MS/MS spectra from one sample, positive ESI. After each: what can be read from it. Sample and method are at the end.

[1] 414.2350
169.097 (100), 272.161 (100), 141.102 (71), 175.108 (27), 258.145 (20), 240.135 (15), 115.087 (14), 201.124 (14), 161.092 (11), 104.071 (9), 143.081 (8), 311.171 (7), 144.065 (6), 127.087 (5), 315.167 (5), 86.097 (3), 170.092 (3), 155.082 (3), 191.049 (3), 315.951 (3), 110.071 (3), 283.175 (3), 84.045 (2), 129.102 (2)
Best ion formula, uncertain: C18H32N5O6+. RT 2.1 min.
Peak assignments: 104.071 C4H10NO2+; 115.087 C5H11N2O+; 127.087 C6H11N2O+; 141.102 C7H13N2O+; 143.081 C6H11N2O2+; 144.065 C6H10NO3+; 161.092 C6H13N2O3+; 169.097 C8H13N2O2+; 175.108 C7H15N2O3+; 201.124 C9H17N2O3+; 240.135 C11H18N3O3+; 258.145 C11H20N3O4+; 272.161 C12H22N3O4+; 311.171 C14H23N4O4+; 315.167 C13H23N4O5+ loss of C5H9NO

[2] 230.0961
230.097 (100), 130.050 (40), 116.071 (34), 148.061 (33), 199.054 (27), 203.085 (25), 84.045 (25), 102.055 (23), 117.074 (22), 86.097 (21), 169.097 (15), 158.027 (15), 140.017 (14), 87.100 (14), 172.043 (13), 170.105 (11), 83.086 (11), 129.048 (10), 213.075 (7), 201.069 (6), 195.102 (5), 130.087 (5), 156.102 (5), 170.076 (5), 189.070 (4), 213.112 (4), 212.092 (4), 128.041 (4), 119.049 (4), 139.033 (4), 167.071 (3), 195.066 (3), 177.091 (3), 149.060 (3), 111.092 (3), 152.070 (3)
Mass differences fit HCN to 203.085, CH5N to 199.054, C2H4O2 to 170.076. By mass alone: 169.097 C8H13N2O2+, 156.102 C8H14NO2+, 152.070 C8H10NO2+, 130.087 C6H12NO2+, 116.071 C5H10NO2+, 111.092 C6H11N2+, 102.055 C4H8NO2+, 86.097 C5H12N+, 84.045 C4H6NO+, 83.086 C6H11+. Commonly read as 86.097 (leucine or isoleucine immonium), 84.045 (glutamate or glutamine fragment), though other structures fit. RT 2.1 min.

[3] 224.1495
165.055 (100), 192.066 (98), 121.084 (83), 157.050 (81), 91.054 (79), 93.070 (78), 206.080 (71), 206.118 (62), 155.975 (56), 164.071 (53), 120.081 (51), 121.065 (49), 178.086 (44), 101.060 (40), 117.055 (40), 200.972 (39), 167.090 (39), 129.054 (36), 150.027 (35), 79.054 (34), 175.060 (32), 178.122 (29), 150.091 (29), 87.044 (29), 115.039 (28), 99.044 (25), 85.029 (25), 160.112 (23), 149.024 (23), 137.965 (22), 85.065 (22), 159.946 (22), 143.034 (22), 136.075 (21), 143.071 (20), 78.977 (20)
Best ion formula, uncertain: C9H22NO5+. The call may need more than this one scan. RT 2.1 min.

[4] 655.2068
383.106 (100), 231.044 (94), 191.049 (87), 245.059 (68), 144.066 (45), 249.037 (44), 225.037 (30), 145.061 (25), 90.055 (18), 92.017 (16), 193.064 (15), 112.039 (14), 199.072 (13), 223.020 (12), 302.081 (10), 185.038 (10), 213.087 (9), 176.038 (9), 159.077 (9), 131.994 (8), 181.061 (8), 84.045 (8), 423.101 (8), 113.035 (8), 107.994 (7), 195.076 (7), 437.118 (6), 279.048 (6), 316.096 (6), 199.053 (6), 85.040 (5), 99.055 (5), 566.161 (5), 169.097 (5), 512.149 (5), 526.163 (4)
Formula candidates: C31H35N4O10S+ (97% of fragment height). By mass alone: 159.077 C6H11N2O3+, 145.061 C5H9N2O3+, 144.066 C6H10NO3+, 113.035 C4H5N2O2+, 112.039 C5H6NO2+, 99.055 C4H7N2O+, 90.055 C3H8NO2+, 85.040 C3H5N2O+, 84.045 C4H6NO+. RT 2.1 min.

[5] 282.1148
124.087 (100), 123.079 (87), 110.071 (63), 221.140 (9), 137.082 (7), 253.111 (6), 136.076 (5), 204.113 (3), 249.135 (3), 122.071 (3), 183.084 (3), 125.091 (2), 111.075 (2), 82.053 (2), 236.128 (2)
By mass alone: 136.076 C8H10NO+. RT 1.9 min.

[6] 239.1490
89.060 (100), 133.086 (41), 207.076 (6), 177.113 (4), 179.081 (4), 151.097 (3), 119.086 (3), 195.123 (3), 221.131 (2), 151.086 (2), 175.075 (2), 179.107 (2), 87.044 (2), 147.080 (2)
[M+H]+ of C10H22O6; best candidate, uncertain: pentaethylene glycol, OCCOCCOCCOCCOCCO. RT 2.0 min.
Peak assignments: 89.060 C4H9O2+
Ranked candidates for C10H22O6 [M+H]+: 0.65 pentaethylene glycol, OCCOCCOCCOCCOCCO; 0.35 other

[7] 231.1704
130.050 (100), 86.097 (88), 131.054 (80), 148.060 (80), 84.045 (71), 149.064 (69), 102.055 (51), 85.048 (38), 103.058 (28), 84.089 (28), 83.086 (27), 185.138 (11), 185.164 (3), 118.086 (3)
Likely formula C11H22N2O3 ([M+H]+, ion C11H23N2O3+). Class: Carboxylic acids and derivatives. RT 1.9 min.
Peak assignments: 83.086 C6H11+; 84.045 C4H6NO+; 86.097 C5H12N+; 102.055 C4H8NO2+; 130.050 C5H8NO3+

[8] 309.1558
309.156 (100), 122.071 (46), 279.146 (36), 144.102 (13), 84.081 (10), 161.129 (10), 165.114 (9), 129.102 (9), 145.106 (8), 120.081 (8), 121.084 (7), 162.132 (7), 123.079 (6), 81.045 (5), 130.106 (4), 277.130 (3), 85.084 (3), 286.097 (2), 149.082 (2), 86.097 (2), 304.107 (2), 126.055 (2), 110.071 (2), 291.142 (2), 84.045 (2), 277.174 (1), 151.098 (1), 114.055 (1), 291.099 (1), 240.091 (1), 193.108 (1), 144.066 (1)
Best ion formula, uncertain: C14H21N4O4+. RT 1.9 min.
Peak assignments: 81.045 C4H5N2+; 84.081 C5H10N+; 86.097 C5H12N+; 120.081 C8H10N+; 122.071 C6H8N3+; 129.102 C6H13N2O+; 144.102 C7H14NO2+; 149.082 C7H9N4+; 161.129 C7H17N2O2+; 165.114 C8H13N4+; 277.130 C13H17N4O3+ loss of CH4O; 279.146 C13H19N4O3+ loss of CH2O; 309.156 precursor

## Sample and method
Species: Pseudo-nitzschia cuspidata
Acquired on: Q Exactive
Sample metadata: method: Q Exactive; treatment: jasmonic acid
Title: 220420 PcuspJA EnvMetabOrbi
